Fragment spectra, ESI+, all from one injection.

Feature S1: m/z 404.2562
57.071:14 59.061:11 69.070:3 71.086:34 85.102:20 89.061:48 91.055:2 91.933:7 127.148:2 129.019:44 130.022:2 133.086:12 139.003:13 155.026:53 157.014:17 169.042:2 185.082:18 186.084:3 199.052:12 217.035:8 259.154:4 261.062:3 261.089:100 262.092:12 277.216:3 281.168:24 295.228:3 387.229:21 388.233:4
C21H39ClNO4+; most likely C21H35ClO4 as [M+NH4]+. No structure assigned. A better scan would help confirm this. (p = 0.89). RT = 3.9 min.
Possible structures for C21H35ClO4 [M+NH4]+ (probability): 2-[2-[2-(2-chloro-4-nonylphenoxy)ethoxy]ethoxy]ethanol, CCCCCCCCCc1ccc(OCCOCCOCCO)c(Cl)c1 (0.07) | CCCCCCC(C)(C)c1ccc(OCCOCCOCCO)c(Cl)c1 (in silico) (0.07) | not listed (0.86)

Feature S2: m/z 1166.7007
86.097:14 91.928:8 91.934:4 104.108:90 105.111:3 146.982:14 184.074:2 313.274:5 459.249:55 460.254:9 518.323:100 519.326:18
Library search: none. Formula: undetermined. Low-mass fragments fit 104.108 C5H14NO+, 86.097 C5H12N+. RT = 3.9 min

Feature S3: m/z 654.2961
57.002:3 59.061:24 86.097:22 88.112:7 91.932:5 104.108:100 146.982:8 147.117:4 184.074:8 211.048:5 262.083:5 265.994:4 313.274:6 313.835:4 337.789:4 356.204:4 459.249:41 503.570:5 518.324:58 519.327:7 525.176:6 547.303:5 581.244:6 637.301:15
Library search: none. Formula: undetermined. Low-mass fragments fit 104.108 C5H14NO+, 86.097 C5H12N+, 59.061 C2H7N2+. RT = 3.9 min

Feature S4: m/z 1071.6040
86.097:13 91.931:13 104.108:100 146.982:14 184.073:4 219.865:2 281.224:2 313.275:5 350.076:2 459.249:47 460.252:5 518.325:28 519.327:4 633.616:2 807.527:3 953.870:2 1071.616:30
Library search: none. Formula: undetermined. Low-mass fragments fit 104.108 C5H14NO+, 86.097 C5H12N+. RT = 3.9 min

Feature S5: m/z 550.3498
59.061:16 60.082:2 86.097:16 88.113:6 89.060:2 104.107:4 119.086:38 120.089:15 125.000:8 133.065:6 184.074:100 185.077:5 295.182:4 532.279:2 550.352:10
Best ion formula, uncertain: C27H53NO8P+. This spectrum alone may not be enough to confirm it. (p = 0.62). RT = 3.9 min

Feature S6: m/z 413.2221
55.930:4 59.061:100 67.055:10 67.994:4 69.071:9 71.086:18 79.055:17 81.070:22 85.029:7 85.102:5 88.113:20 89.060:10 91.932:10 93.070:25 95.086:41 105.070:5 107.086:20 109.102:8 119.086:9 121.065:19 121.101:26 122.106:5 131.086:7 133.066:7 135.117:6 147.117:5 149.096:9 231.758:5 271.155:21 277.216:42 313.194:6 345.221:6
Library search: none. Formula: undetermined. Low-mass fragments fit 121.101 C9H13+, 95.086 C7H11+, 59.061 C2H7N2+. RT = 3.9 min

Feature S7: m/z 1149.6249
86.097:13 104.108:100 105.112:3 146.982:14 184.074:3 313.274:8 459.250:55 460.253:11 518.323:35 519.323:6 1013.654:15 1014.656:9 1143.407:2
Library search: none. Formula: undetermined. Low-mass fragments fit 104.108 C5H14NO+, 86.097 C5H12N+. RT = 3.9 min

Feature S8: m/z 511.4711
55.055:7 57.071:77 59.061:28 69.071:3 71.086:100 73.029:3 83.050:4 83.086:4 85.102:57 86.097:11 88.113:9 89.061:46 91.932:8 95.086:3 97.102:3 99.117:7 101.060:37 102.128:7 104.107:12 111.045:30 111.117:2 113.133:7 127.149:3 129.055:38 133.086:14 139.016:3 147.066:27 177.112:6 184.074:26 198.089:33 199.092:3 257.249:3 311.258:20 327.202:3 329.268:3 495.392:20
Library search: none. Formula: undetermined. Low-mass fragments fit 85.102 C6H13+, 71.086 C5H11+, 57.071 C4H9+. RT = 3.9 min

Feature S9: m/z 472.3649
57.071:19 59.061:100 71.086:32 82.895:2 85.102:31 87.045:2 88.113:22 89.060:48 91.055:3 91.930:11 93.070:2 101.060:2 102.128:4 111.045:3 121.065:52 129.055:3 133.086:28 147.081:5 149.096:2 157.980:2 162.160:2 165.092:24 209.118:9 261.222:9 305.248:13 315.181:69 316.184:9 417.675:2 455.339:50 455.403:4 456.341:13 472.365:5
Best ion formula, uncertain: C26H50NO6+. (p = 0.74). RT = 3.9 min

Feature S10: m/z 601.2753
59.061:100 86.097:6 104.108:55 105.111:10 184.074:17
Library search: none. Formula: undetermined. Low-mass fragments fit 104.108 C5H14NO+, 86.097 C5H12N+, 59.061 C2H7N2+. RT = 3.9 min

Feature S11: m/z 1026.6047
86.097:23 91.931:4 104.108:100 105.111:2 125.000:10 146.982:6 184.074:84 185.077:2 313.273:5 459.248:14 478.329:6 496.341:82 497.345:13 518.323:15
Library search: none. Formula: undetermined. Low-mass fragments fit 104.108 C5H14NO+, 86.097 C5H12N+. RT = 3.9 min

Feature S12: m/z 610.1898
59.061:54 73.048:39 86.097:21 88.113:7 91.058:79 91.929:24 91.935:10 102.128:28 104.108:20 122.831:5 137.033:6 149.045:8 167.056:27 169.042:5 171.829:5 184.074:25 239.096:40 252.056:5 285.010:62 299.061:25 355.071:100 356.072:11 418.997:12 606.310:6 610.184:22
Likely siloxane background ion. (p = 0.95). RT = 3.9 min

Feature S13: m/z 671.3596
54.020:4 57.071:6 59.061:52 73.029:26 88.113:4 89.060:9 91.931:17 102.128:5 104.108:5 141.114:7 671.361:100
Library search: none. Formula: undetermined. Low-mass fragments fit 89.060 C4H9O2+, 73.029 C3H5O2+, 59.061 C2H7N2+. RT = 3.9 min

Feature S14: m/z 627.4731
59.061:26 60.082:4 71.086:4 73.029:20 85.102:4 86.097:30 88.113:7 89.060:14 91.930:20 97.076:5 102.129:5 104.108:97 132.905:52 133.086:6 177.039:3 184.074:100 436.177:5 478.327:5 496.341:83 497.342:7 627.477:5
C31H68N2O8P+; most likely C31H64NO8P as [M+NH4]+. No structure assigned. (p = 0.81). RT = 3.9 min.
Possible structures for C31H64NO8P [M+NH4]+ (probability): CCCCCCCCCCCCCCCC(=O)OCC(COP(=O)([O-])OCC[N+](C)(C)C)OC(O)CCCCCC (in silico) (0.07) | CCCCCCCCCCCCCCCC(=O)OCC(COP(=O)([O-])OCC[N+](C)(C)C)OCCCCCCCO (in silico) (0.06) | not listed (0.87)

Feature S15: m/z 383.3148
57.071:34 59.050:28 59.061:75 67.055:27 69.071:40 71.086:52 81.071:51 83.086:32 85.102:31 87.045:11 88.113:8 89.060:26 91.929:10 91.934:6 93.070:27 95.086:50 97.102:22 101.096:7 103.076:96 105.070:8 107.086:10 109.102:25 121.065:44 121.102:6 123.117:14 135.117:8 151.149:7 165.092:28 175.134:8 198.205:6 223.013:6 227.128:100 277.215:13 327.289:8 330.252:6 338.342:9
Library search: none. Formula: undetermined. Low-mass fragments fit 81.071 C6H9+, 71.086 C5H11+, 59.061 C2H7N2+. RT = 4.0 min

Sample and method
Organism or sample type: Homo sapiens
Mass spectrometer: Q-Exactive
Preparation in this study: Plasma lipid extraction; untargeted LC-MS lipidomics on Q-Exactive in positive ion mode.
Material: plasma
Method: positive mode LC-MS, Q-Exactive
Clinical group: early-stage lung cancer
Study: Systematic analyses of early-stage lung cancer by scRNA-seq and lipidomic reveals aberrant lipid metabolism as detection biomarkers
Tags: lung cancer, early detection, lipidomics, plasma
